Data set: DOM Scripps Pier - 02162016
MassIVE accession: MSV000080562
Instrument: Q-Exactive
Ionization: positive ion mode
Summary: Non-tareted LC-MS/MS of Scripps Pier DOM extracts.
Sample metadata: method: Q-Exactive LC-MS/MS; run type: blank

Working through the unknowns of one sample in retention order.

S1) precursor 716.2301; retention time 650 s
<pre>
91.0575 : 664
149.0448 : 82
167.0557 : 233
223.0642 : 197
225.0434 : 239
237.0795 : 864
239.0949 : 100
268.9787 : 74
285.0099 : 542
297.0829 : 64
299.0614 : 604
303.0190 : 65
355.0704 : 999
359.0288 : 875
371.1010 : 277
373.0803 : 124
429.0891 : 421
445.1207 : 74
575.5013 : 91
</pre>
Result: Likely siloxane background ion.

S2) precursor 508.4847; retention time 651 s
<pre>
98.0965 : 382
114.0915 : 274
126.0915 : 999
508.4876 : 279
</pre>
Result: Fragments with one fitting formula: 98.0965 C6H12N+. Formula candidates: C31H62N3O2+ 0.14. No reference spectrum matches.

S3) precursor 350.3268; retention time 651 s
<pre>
85.1014 : 520 (C6H13+)
89.0599 : 673
99.1169 : 50 (C7H15+)
107.0703 : 43 (C4H11O3+)
133.0861 : 227
151.0967 : 999 (C6H15O4+)
333.3003 : 339 (C19H41O4+)
</pre>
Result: Tentatively 2-[2-(2-tridecoxyethoxy)ethoxy]ethanol, CCCCCCCCCCCCCOCCOCCOCCO or a related isomer (C19H40O4, [M+NH4]+).
Structure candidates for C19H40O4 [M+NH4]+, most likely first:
2-[2-(2-tridecoxyethoxy)ethoxy]ethanol, CCCCCCCCCCCCCOCCOCCOCCO, p=0.57
none of these, p=0.43

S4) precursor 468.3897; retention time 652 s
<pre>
85.1014 : 166 (C6H13+)
89.0599 : 999
131.0856 : 99 (C10H11+)
133.0860 : 537
177.1123 : 179
257.2475 : 69 (C16H33O2+)
283.1748 : 194 (C12H27O7+)
350.3420 : 80 (C23H44NO+)
451.3629 : 230 (C24H51O7+)
</pre>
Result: Likely formula C24H50O7 ([M+NH4]+, ion C24H54NO7+). Class: Organooxygen compounds.
Structure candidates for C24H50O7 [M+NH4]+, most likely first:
Hexaethylene glycol monododecyl ether, CCCCCCCCCCCCOCCOCCOCCOCCOCCOCCO, p=0.29
CCCCCCCCCCC(C)OCCOCCOCCOCCOCCOCCO (in silico), p=0.05
none of these, p=0.66

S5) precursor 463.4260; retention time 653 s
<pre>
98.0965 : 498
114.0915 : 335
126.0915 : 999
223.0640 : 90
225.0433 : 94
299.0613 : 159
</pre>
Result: Fragments with one fitting formula: 98.0965 C6H12N+. Formula candidates: C29H55N2O2+ 0.34. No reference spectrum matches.

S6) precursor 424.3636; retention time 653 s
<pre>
85.1014 : 165 (C6H13+)
89.0599 : 999
133.0860 : 557
151.0967 : 45 (C6H15O4+)
177.1122 : 122
239.1490 : 283 (C10H23O6+)
257.2476 : 44
407.3371 : 314 (C22H47O6+)
</pre>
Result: [M+NH4]+ of C22H46O6; probably Laureth-5, CCCCCCCCCCCCOCCOCCOCCOCCOCCO or a near isomer.
Structure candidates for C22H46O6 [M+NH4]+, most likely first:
Laureth-5, CCCCCCCCCCCCOCCOCCOCCOCCOCCO, p=0.82
none of these, p=0.18

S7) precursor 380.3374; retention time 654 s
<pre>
85.1014 : 159 (C6H13+)
89.0599 : 999
107.0704 : 72 (C4H11O3+)
133.0861 : 444
151.0968 : 61 (C6H15O4+)
177.1124 : 106
195.1229 : 473 (C8H19O5+)
363.3110 : 434 (C20H43O5+)
</pre>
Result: [M+NH4]+ of C20H42O5; probably 3,6,9,12-Tetraoxatetracosan-1-ol, CCCCCCCCCCCCOCCOCCOCCOCCO or a near isomer. Class: Organooxygen compounds.
Structure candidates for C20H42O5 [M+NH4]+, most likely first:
3,6,9,12-Tetraoxatetracosan-1-ol, CCCCCCCCCCCCOCCOCCOCCOCCO, p=0.83
2-[2-[2-[2-(3-methylundecoxy)ethoxy]ethoxy]ethoxy]ethanol, CCCCCCCCC(C)CCOCCOCCOCCOCCO, p=0.06
none of these, p=0.11

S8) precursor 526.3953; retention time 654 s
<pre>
81.0701 : 84 (C6H9+)
85.1014 : 215 (C6H13+)
89.0599 : 999 (C4H9O2+)
99.1171 : 43 (C7H15+)
107.0856 : 41 (C8H11+)
117.0914 : 44 (C6H13O2+)
133.0860 : 684 (C6H13O3+)
177.1124 : 219 (C8H17O4+)
327.2014 : 288 (C14H31O8+)
341.3056 : 124
369.3006 : 40
481.3733 : 44 (C25H53O8+)
509.4056 : 94
526.4015 : 49 (C26H56NO9+ precursor)
</pre>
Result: Likely formula C26H52O9 ([M+NH4]+, ion C26H56NO9+). This scan alone may not settle the call.
Structure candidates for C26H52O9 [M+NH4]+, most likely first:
CCCCCCCCCCCOCCOCCOCCOCCOCCOCCOCCOC=O (in silico), p=0.10
none of these, p=0.90

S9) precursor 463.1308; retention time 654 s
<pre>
98.0966 : 465 (C6H12N+)
114.0915 : 308 (C6H12NO+)
126.0915 : 999 (C7H12NO+)
</pre>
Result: Composition C23H22F3N2O3S+; not identified further. This scan alone may not settle the call.

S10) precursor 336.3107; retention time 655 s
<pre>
85.1014 : 151 (C6H13+)
89.0599 : 999
107.0704 : 60 (C4H11O3+)
133.0861 : 266
151.0967 : 750 (C6H15O4+)
319.2843 : 234 (C18H39O4+)
</pre>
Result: [M+NH4]+ of C18H38O4; probably Triethylene Glycol Monododecyl Ether, CCCCCCCCCCCCOCCOCCOCCO or a near isomer. Class: Organooxygen compounds.
Structure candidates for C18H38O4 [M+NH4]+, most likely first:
Triethylene Glycol Monododecyl Ether, CCCCCCCCCCCCOCCOCCOCCO, p=0.72
2-[2-[2-(10-methylundecoxy)ethoxy]ethoxy]ethanol, CC(C)CCCCCCCCCOCCOCCOCCO, p=0.06
2-[2-[2-(3-methylundecoxy)ethoxy]ethoxy]ethanol, CCCCCCCCC(C)CCOCCOCCOCCO, p=0.05
2-[2-[2-(9-methylundecoxy)ethoxy]ethoxy]ethanol, CCC(C)CCCCCCCCOCCOCCOCCO, p=0.04
2-[2-[2-(5-methylundecoxy)ethoxy]ethoxy]ethanol, CCCCCCC(C)CCCCOCCOCCOCCO, p=0.03
none of these, p=0.10

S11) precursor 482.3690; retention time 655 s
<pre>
85.1014 : 213 (C6H13+)
89.0599 : 999 (C4H9O2+)
133.0861 : 660 (C6H13O3+)
145.1014 : 53 (C11H13+)
177.1124 : 213 (C8H17O4+)
195.1227 : 40 (C8H19O5+)
239.1487 : 42 (C10H23O6+)
283.1750 : 493 (C12H27O7+)
437.3477 : 100 (C23H49O7+)
465.3793 : 135
482.3698 : 59 (C24H52NO8+ precursor)
</pre>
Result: Likely formula C24H48O8 ([M+NH4]+, ion C24H52NO8+).

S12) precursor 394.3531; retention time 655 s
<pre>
85.1014 : 274 (C6H13+)
89.0599 : 999
107.0704 : 71 (C4H11O3+)
133.0861 : 564
151.0967 : 98 (C6H15O4+)
177.1125 : 145
195.1229 : 996 (C8H19O5+)
377.3268 : 508 (C21H45O5+)
394.3531 : 96 (C21H48NO5+ precursor)
</pre>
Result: Likely formula C21H44O5 ([M+NH4]+, ion C21H48NO5+). This scan alone may not settle the call.
Structure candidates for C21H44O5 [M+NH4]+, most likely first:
2-[2-[2-(2-tridecoxyethoxy)ethoxy]ethoxy]ethanol, CCCCCCCCCCCCCOCCOCCOCCOCCO, p=0.12
2-[2-[2-(2-tridecan-7-yloxyethoxy)ethoxy]ethoxy]ethanol, CCCCCCC(CCCCCC)OCCOCCOCCOCCO, p=0.06
CCCCCCCCCCCC(C)OCCOCCOCCOCCO (in silico), p=0.04
none of these, p=0.78

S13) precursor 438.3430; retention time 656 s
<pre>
85.1014 : 222 (C6H13+)
89.0599 : 999 (C4H9O2+)
133.0861 : 728 (C6H13O3+)
151.0967 : 56 (C6H15O4+)
177.1124 : 122 (C8H17O4+)
195.1229 : 53 (C8H19O5+)
239.1491 : 652 (C10H23O6+)
393.3215 : 185 (C21H45O6+)
421.3535 : 148
</pre>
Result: Best ion formula, uncertain: C22H48NO7+.

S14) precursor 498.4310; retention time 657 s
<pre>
81.0702 : 205 (C6H9+)
83.0857 : 254 (C6H11+)
85.1015 : 53 (C6H13+)
89.0596 : 42
91.0545 : 170 (C7H7+)
95.0858 : 139 (C7H11+)
97.1012 : 319 (C7H13+)
100.0757 : 50 (C5H10NO+)
105.0700 : 115 (C8H9+)
107.0862 : 43 (C8H11+)
109.1011 : 168 (C8H13+)
111.0805 : 107 (C7H11O+)
111.1169 : 126 (C8H15+)
114.0912 : 41 (C6H12NO+)
117.0698 : 334 (C9H9+)
121.1012 : 121 (C9H13+)
123.1171 : 46 (C9H15+)
128.1067 : 51 (C7H14NO+)
131.0859 : 48 (C10H11+)
135.1174 : 182 (C10H15+)
143.0858 : 385 (C11H11+)
149.1323 : 116 (C11H17+)
161.0963 : 617 (C11H13O+)
163.1487 : 120 (C12H19+)
177.1641 : 45 (C13H21+)
234.1856 : 120 (C15H24NO+)
303.3041 : 183 (C22H39+)
321.3147 : 310 (C22H41O+)
338.3030 : 49
338.3419 : 999 (C22H44NO+)
447.3498 : 42
</pre>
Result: Best ion formula, uncertain: C33H56NO2+.

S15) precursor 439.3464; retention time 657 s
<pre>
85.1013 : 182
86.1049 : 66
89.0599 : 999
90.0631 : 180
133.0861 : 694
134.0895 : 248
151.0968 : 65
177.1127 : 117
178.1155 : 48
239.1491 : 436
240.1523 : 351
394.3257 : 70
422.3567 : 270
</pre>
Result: Best ion formula, uncertain: C22H48NO7+. What was isolated is the M+1 isotope of that ion.

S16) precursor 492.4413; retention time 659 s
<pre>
81.0702 : 43 (C6H9+)
95.0857 : 248 (C7H11+)
97.1014 : 80 (C7H13+)
112.1122 : 86 (C7H14N+)
135.1168 : 74 (C10H15+)
140.1072 : 392 (C8H14NO+)
154.1225 : 53 (C9H16NO+)
171.0941 : 42
172.1335 : 999 (C9H18NO2+)
363.1745 : 49
</pre>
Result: Likely formula C31H57NO3 ([M+H]+, ion C31H58NO3+).
